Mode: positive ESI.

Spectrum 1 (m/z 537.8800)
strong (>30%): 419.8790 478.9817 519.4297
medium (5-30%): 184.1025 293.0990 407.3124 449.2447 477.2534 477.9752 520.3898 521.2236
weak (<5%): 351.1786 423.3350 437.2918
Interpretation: Likely inorganic or metal-containing ion. A better scan would help confirm this. (p = 0.78). Retention 8.5 min.

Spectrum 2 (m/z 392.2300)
strong (>30%): 97.0647 [C6H9O+] 99.0441 [C5H7O2+] 101.0601 [C5H9O2+] 109.1016 [C8H13+] 113.0599 [C6H9O2+] 115.0755 [C6H11O2+] 157.0876 374.2617
medium (5-30%): 95.0850 [C7H11+] 123.0804 [C8H11O+] 137.1330 [C10H17+] 141.0910 [C8H13O2+] 156.9859 374.3004
Interpretation: Ion formula probably C18H34NO8+. A better scan would help confirm this. (p = 0.51). Retention 8.5 min.

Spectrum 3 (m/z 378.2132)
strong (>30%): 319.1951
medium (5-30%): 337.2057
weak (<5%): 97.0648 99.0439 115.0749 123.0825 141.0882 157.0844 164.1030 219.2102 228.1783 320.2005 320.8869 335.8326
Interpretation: Ion formula probably C17H32NO8+. A better scan would help confirm this. Retention 8.6 min.

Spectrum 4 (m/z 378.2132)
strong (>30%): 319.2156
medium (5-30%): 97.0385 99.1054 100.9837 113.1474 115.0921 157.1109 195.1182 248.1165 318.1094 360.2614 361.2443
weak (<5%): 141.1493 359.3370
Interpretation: Ion formula probably C17H32NO8+. A better scan would help confirm this. Retention 8.6 min.

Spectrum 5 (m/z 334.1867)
strong (>30%): 97.0648 [C6H9O+] 99.0439 [C5H7O2+] 101.0598 [C5H9O2+] 113.0598 [C6H9O2+] 115.0757 [C6H11O2+] 131.0699 [C6H11O3+] 169.0858 [C9H13O3+] 215.1284 [C11H19O4+] 241.2715
medium (5-30%): 109.1016 [C8H13+] 159.9940 211.0137 303.2753 316.1971
Interpretation: Ion formula probably C15H28NO7+. This spectrum alone may not be enough to confirm it. (p = 0.82). Retention 8.6 min.

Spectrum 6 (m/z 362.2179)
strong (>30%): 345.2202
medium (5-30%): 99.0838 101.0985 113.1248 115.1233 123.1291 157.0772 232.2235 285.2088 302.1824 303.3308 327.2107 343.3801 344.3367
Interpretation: Composition C17H32NO7+; not identified further. A better scan would help confirm this. Retention 8.6 min.

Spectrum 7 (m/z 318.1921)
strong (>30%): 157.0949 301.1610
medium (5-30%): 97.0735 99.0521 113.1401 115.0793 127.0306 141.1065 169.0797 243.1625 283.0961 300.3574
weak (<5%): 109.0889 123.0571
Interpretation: Ion formula probably C15H28NO6+. A better scan would help confirm this. Retention 8.7 min.

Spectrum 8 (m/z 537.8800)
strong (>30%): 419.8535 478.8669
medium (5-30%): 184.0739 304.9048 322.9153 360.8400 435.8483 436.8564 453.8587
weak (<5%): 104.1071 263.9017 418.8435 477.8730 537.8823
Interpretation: Likely inorganic or metal-containing ion. (p = 0.80). Retention 8.7 min.

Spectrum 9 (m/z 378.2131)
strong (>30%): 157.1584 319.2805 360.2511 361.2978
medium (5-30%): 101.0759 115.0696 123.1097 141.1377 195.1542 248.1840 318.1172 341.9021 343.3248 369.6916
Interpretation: Ion formula probably C17H32NO8+. A better scan would help confirm this. Retention 8.8 min.

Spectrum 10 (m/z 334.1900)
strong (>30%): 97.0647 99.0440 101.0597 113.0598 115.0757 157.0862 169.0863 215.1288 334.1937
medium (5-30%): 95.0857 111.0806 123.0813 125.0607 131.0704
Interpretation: Small ions: 157.0862 C8H13O3+, 131.0704 C6H11O3+, 125.0607 C7H9O2+, 123.0813 C8H11O+, 115.0757 C6H11O2+, 113.0598 C6H9O2+, 111.0806 C7H11O+, 95.0857 C7H11+. No formula scored well. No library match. Retention 8.8 min.

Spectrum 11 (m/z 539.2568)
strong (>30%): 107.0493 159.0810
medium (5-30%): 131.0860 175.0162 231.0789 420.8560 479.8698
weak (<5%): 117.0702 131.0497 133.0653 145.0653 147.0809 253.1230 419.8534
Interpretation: Small ions: 131.0860 C10H11+, 107.0493 C7H7O+. Tentative formulas, best first: C31H40O6P+, score 0.13. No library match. Retention 8.9 min.

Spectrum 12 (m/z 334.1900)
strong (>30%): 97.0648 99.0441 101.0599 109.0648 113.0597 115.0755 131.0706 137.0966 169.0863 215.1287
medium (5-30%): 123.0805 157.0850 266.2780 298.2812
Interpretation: Small ions: 137.0966 C9H13O+, 131.0706 C6H11O3+, 115.0755 C6H11O2+, 101.0599 C5H9O2+. No formula scored well. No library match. Retention 9.0 min.

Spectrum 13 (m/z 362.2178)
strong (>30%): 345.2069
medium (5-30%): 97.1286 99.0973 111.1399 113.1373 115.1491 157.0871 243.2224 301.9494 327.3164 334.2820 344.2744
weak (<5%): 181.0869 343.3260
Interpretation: Composition C17H32NO7+; not identified further. A better scan would help confirm this. Retention 9.1 min.

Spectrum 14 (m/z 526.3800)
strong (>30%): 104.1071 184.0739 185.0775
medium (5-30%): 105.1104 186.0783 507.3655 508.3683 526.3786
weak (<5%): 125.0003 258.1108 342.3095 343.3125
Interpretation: Ion formula probably C26H55NO7P+. The selected precursor is its M+2 isotope peak. (p = 0.88). Retention 9.1 min.

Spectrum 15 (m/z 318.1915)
strong (>30%): 97.0647 [C6H9O+] 99.0441 [C5H7O2+] 115.0755 [C6H11O2+] 157.0863 [C8H13O3+]
medium (5-30%): 101.0596 [C5H9O2+] 109.0653 [C7H9O+] 113.0601 [C6H9O2+] 123.0809 [C8H11O+] 125.0597 [C7H9O2+] 137.0969 [C9H13O+] 141.0910 [C8H13O2+] 169.0864 [C9H13O3+] 318.1894 [precursor]
weak (<5%): 95.0854 [C7H11+]
Interpretation: C15H28NO6+; most likely C15H24O6 as [M+NH4]+. No structure assigned. (p = 0.88). Retention 9.1 min.
Ranked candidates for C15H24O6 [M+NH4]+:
  CC=COC1C(C2COC(C)(C)O2)OC2OC(C)(C)OC21 0.11
  something else 0.89

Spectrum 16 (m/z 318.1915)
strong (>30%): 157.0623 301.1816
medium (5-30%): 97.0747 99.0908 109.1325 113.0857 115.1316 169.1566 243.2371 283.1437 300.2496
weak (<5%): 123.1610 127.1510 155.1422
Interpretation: Composition C15H28NO6+; not identified further. A better scan would help confirm this. Some main peaks are unassigned, so the spectrum may be mixed. Retention 9.1 min.

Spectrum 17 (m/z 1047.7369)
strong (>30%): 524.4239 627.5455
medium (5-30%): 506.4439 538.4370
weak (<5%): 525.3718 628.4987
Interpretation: Composition C52H109N2O14P2+; not identified further. A better scan would help confirm this. Some main peaks are unassigned, so the spectrum may be mixed. Retention 9.1 min.

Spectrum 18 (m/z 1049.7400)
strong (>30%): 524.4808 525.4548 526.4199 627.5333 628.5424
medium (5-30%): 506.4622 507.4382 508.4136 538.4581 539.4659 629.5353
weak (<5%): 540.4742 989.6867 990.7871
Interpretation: Composition C52H109N2O14P2+; not identified further. The selected precursor is its M+2 isotope peak. Retention 9.2 min.

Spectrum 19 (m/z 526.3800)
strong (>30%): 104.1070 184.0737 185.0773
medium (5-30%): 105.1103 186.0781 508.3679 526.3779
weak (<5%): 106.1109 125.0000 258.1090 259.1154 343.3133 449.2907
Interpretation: Ion formula probably C26H55NO7P+. The selected precursor is its M+2 isotope peak. (p = 0.89). Retention 9.2 min.

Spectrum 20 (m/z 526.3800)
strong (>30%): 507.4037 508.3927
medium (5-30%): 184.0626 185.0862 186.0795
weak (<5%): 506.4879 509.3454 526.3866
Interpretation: Ion formula probably C26H55NO7P+. The selected precursor is its M+2 isotope peak. Retention 9.2 min.

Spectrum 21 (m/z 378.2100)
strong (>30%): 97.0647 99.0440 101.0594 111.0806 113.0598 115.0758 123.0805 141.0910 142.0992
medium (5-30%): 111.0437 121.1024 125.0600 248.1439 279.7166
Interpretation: Small ions: 125.0600 C7H9O2+, 115.0758 C6H11O2+, 113.0598 C6H9O2+, 111.0806 C7H11O+. Tentative formulas, best first: C21H32NO3S+, score 0.45. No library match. Retention 9.2 min.

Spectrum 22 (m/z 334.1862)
strong (>30%): 97.0648 [C6H9O+] 99.0440 [C5H7O2+] 169.0870 [C9H13O3+] 215.1285 [C11H19O4+]
medium (5-30%): 95.0862 [C7H11+] 101.0597 [C5H9O2+] 109.0653 [C7H9O+] 113.0597 [C6H9O2+] 115.0752 [C6H11O2+] 123.0810 [C8H11O+] 131.0709 [C6H11O3+] 157.0871 [C8H13O3+] 241.2717 314.0477
Interpretation: Ion formula probably C15H28NO7+. This spectrum alone may not be enough to confirm it. (p = 0.81). Retention 9.3 min.

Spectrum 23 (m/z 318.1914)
strong (>30%): 97.0648 [C6H9O+] 99.0441 [C5H7O2+] 115.0755 [C6H11O2+] 157.0863 [C8H13O3+]
medium (5-30%): 95.0853 [C7H11+] 101.0598 [C5H9O2+] 111.0441 [C6H7O2+] 113.0599 [C6H9O2+] 123.0807 [C8H11O+] 125.0600 [C7H9O2+] 137.0968 [C9H13O+] 141.0913 [C8H13O2+] 169.0861 [C9H13O3+]
weak (<5%): 109.0646 [C7H9O+]
Interpretation: C15H28NO6+; most likely C15H24O6 as [M+NH4]+. No structure assigned. (p = 0.87). Retention 9.4 min.
Ranked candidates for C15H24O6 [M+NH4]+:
  CC=COC1C(C2COC(C)(C)O2)OC2OC(C)(C)OC21 0.11
  something else 0.89

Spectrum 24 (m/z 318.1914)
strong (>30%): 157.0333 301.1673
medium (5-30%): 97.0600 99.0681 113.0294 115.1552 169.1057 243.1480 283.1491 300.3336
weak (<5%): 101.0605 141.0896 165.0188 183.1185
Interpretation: Ion formula probably C15H28NO6+. A better scan would help confirm this. Retention 9.4 min.

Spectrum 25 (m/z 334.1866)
strong (>30%): 97.0648 [C6H9O+] 99.0440 [C5H7O2+] 101.0598 [C5H9O2+] 113.0600 [C6H9O2+] 115.0755 [C6H11O2+] 123.0806 [C8H11O+] 169.0866 [C9H13O3+] 215.1280 [C11H19O4+]
medium (5-30%): 109.0656 [C7H9O+] 111.0807 [C7H11O+] 125.0598 [C7H9O2+] 131.0706 [C6H11O3+] 137.0968 [C9H13O+] 157.0855 [C8H13O3+]
Interpretation: Ion formula probably C15H28NO7+. This spectrum alone may not be enough to confirm it. (p = 0.81). Retention 9.4 min.

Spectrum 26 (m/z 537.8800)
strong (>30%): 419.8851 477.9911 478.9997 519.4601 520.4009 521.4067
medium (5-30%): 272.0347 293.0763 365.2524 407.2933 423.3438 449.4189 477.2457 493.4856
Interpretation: Likely inorganic or metal-containing ion. A better scan would help confirm this. (p = 0.78). Retention 9.5 min.

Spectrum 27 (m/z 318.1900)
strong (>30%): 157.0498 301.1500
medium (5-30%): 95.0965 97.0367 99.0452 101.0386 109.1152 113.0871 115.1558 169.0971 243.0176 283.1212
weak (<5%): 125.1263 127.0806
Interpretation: Composition C15H28NO6+; not identified further. A better scan would help confirm this. Retention 9.6 min.

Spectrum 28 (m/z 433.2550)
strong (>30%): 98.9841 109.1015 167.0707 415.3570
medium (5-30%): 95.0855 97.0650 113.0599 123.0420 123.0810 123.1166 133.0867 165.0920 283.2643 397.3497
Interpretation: Small ions: 165.0920 C10H13O2+, 133.0867 C6H13O3+, 123.1166 C9H15+, 123.0810 C8H11O+, 113.0599 C6H9O2+, 109.1015 C8H13+, 97.0650 C6H9O+, 95.0855 C7H11+. No formula scored well. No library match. Retention 9.6 min.

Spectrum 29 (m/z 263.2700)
strong (>30%): 132.1386 [C7H18NO+]
medium (5-30%): 104.9924 245.1543 245.2273
weak (<5%): 95.0855 109.1014 123.0809 123.1171 137.0966 147.1172 217.1228 217.1600 245.1183 245.1904
Interpretation: Ion formula probably C14H35N2O2+. (p = 0.74). Retention 9.6 min.

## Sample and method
Mass spectrometer: LTQ Velos ETD
Study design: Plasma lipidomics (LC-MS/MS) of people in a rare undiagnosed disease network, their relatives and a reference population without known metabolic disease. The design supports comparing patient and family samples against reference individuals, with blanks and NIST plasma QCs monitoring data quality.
Run type: pooled QC
Method: LC-MS/MS lipidomics positive mode
Project: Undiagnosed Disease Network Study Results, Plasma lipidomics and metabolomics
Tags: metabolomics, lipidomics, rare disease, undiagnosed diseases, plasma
